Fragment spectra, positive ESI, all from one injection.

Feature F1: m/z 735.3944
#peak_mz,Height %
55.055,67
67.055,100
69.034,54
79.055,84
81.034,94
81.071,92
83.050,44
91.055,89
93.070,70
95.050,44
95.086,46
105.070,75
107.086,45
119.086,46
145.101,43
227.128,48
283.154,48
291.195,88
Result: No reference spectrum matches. Formula: undetermined. Low-mass fragments fit 119.086 C9H11+, 107.086 C8H11+, 105.070 C8H9+, 95.086 C7H11+, 95.050 C6H7O+, 93.070 C7H9+, 91.055 C7H7+, 83.050 C5H7O+. Commonly read as 91.055 (benzyl or tropylium), though other structures fit. CE 27.5.

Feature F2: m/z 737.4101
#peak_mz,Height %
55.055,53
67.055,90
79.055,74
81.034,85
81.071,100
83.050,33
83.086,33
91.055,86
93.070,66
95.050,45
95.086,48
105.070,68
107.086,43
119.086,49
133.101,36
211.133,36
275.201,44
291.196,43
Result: Tentative composition C39H61O13+. Estimated probability 0.89. CE 27.5.

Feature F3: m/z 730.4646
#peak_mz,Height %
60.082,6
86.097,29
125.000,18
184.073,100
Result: Likely the lipid PC 30:4;O2 (C38H69NO10P, [M]+). Estimated probability 0.86. CE 27.5.

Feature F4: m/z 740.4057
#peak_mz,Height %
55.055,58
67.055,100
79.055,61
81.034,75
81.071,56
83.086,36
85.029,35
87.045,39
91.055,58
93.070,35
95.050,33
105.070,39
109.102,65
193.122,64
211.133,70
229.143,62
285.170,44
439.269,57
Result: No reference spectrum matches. Formula: undetermined. Low-mass fragments fit 109.102 C8H13+, 105.070 C8H9+, 95.050 C6H7O+, 93.070 C7H9+, 91.055 C7H7+. Commonly read as 91.055 (benzyl or tropylium), though other structures fit. CE 27.5.

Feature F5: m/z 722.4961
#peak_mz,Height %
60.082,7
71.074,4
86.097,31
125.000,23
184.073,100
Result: A weak lead: PC 29:1;O2, C37H72NO10P, [M+H]+. Estimated probability 0.52. CE 27.5.

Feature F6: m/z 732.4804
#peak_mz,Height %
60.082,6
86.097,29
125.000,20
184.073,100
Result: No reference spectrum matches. Candidate ion formulas, none certain: C38H71NO10P+ (65% of fragment height). Top candidate: [M+H]+ of C38H70NO10P. CE 27.5.

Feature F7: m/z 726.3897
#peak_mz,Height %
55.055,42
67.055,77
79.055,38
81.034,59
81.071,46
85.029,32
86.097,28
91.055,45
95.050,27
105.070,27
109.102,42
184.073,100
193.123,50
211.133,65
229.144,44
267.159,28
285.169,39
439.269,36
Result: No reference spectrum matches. Formula: undetermined. Low-mass fragments fit 109.102 C8H13+, 105.070 C8H9+, 95.050 C6H7O+, 91.055 C7H7+. Commonly read as 91.055 (benzyl or tropylium), though other structures fit. CE 27.5.

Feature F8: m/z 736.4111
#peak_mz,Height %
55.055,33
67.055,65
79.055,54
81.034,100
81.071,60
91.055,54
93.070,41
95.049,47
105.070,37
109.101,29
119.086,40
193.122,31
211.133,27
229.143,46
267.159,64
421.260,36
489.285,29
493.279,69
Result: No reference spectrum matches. Formula: undetermined. Low-mass fragments fit 119.086 C9H11+, 109.101 C8H13+, 105.070 C8H9+, 95.049 C6H7O+, 93.070 C7H9+, 91.055 C7H7+. Commonly read as 91.055 (benzyl or tropylium), though other structures fit. CE 27.5.

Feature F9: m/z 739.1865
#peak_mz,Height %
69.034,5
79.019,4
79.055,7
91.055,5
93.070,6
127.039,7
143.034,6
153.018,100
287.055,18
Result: Tentative composition C36H35O17+. Estimated probability 0.57. CE 27.5.

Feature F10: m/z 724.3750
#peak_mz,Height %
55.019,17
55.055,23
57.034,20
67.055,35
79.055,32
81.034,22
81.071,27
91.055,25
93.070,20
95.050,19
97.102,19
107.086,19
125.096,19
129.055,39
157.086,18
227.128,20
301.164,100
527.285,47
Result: C33H58NO16+; most likely C33H54O16 as [M+NH4]+. No structure assigned. Estimated probability 0.76. CE 27.5.

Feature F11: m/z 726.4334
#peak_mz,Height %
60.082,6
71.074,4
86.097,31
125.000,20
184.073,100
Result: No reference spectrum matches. Candidate ion formulas, none certain: C38H65NO10P+ (85% of fragment height); C43H61NNaO7+ (85% of fragment height). Top candidate: [M+H]+ of C38H64NO10P. Low-mass fragments fit 86.097 C5H12N+. CE 27.5.

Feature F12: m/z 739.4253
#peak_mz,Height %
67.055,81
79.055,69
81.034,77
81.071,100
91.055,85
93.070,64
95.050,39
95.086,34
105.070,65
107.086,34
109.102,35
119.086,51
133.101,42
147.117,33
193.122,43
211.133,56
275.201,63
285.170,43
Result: Tentative composition C39H63O13+. Estimated probability 0.55. CE 27.5.

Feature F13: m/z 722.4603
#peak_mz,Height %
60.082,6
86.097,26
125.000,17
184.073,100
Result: Likely the lipid PC 28:2;O3 (C36H68NO11P, [M+H]+). Estimated probability 0.70. CE 27.5.

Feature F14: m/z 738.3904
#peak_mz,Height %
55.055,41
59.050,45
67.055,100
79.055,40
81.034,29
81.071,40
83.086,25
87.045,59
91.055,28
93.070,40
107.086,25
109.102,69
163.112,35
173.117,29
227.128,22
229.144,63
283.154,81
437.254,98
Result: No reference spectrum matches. Formula: undetermined. Low-mass fragments fit 173.117 C9H17O3+, 163.112 C11H15O+, 109.102 C8H13+, 107.086 C8H11+, 93.070 C7H9+, 91.055 C7H7+. Commonly read as 91.055 (benzyl or tropylium), though other structures fit. CE 27.5.

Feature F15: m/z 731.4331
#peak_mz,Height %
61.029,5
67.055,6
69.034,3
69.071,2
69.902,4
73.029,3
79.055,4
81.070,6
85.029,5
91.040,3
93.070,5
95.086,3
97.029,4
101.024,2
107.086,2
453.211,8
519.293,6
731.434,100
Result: C39H64NaO11+; most likely C39H64O11 as [M+Na]+. No structure assigned. Estimated probability 0.80. CE 27.5.

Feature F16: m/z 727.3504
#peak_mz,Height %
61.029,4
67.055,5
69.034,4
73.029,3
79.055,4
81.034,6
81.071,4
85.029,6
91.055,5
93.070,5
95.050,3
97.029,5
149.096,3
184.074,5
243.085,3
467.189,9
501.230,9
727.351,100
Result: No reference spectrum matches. Formula: undetermined. Low-mass fragments fit 149.096 C10H13O+, 97.029 C5H5O2+, 95.050 C6H7O+, 93.070 C7H9+, 79.055 C6H7+. CE 27.5.

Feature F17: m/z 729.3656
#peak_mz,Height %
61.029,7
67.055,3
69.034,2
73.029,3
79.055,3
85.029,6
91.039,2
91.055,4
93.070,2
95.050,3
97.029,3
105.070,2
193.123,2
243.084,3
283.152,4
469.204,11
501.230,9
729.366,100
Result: Tentative composition C34H58NaO15+. Estimated probability 0.63. CE 27.5.

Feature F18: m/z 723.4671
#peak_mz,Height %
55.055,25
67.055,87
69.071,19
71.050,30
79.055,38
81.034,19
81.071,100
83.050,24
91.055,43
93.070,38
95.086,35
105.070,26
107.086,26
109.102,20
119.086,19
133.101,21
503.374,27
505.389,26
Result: Tentative composition C40H67O11+. Estimated probability 0.56. CE 27.5.

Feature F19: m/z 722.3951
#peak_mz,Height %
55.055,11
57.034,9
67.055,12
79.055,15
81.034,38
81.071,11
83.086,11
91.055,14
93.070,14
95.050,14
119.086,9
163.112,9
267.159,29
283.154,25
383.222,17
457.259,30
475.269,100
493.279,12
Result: Tentative composition C34H60NO15+. Estimated probability 0.63. CE 27.5.

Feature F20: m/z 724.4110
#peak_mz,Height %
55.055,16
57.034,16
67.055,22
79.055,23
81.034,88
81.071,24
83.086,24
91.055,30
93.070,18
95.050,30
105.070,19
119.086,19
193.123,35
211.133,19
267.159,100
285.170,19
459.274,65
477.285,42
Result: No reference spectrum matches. Formula: undetermined. Low-mass fragments fit 119.086 C9H11+, 105.070 C8H9+, 95.050 C6H7O+, 93.070 C7H9+, 91.055 C7H7+. Commonly read as 91.055 (benzyl or tropylium), though other structures fit. CE 27.5.

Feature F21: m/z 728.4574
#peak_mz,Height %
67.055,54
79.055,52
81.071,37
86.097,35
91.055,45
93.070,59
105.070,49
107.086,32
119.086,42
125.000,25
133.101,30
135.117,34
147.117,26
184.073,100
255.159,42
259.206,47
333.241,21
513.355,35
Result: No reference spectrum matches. Formula: undetermined. Low-mass fragments fit 147.117 C11H15+, 135.117 C10H15+, 133.101 C10H13+, 119.086 C9H11+, 107.086 C8H11+, 105.070 C8H9+, 93.070 C7H9+, 91.055 C7H7+. Commonly read as 91.055 (benzyl or tropylium), though other structures fit. CE 27.5.

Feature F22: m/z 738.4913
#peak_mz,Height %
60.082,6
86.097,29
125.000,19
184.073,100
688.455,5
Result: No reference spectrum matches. Candidate ion formulas, none certain: C37H73NO11P+ (67% of fragment height). CE 27.5.

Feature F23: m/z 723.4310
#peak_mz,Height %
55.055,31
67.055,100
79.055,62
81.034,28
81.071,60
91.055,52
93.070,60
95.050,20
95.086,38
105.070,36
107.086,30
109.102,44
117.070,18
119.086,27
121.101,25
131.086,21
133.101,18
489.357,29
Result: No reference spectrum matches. Formula: undetermined. Low-mass fragments fit 121.101 C9H13+, 119.086 C9H11+, 109.102 C8H13+, 107.086 C8H11+, 105.070 C8H9+, 95.086 C7H11+, 93.070 C7H9+, 91.055 C7H7+. Commonly read as 91.055 (benzyl or tropylium), though other structures fit. CE 27.5.

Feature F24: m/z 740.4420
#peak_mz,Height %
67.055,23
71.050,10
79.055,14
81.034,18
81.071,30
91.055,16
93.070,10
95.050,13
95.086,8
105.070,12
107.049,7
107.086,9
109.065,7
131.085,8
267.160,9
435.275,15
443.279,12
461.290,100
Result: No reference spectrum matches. Formula: undetermined. Low-mass fragments fit 131.085 C10H11+, 107.086 C8H11+, 107.049 C7H7O+, 105.070 C8H9+, 95.086 C7H11+, 95.050 C6H7O+, 93.070 C7H9+, 91.055 C7H7+. Commonly read as 91.055 (benzyl or tropylium), though other structures fit. CE 27.5.

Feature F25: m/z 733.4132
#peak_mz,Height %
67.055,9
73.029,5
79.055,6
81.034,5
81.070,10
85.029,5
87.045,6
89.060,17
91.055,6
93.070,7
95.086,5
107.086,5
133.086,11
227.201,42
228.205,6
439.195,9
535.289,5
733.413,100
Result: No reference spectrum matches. Formula: undetermined. Low-mass fragments fit 133.086 C6H13O3+, 107.086 C8H11+, 95.086 C7H11+, 93.070 C7H9+, 89.060 C4H9O2+, 87.045 C4H7O2+, 81.070 C6H9+, 81.034 C5H5O+. Commonly read as 133.086 (polyethylene glycol unit), 89.060 (polyethylene glycol unit), though other structures fit. CE 27.5.

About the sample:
Study organism: Triadica sebifera
Mass spectrometer: Q Exactive
Title: Reference metabolome of Triadica sebifera, several tissues, redundant spectra removed
